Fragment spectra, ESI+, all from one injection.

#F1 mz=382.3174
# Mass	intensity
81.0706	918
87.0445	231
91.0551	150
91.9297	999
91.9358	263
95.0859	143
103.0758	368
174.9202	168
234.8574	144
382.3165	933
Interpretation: By mass alone: 95.0859 C7H11+, 91.0551 C7H7+, 87.0445 C4H7O2+, 81.0706 C6H9+. Commonly read as 91.0551 (benzyl or tropylium), though other structures fit. tR 3 s.

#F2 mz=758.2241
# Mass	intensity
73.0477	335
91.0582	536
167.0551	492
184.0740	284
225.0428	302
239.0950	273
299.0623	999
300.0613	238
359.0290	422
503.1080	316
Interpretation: Likely siloxane background ion. Estimated probability 0.95. tR 3 s.

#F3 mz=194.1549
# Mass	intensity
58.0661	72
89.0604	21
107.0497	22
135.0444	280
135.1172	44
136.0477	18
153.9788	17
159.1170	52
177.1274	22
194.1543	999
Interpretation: C12H20NO+; most likely C12H19NO as [M+H]+. No structure assigned. tR 3 s.

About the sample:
Species: Homo sapiens
Instrument: Q-Exactive
Preparation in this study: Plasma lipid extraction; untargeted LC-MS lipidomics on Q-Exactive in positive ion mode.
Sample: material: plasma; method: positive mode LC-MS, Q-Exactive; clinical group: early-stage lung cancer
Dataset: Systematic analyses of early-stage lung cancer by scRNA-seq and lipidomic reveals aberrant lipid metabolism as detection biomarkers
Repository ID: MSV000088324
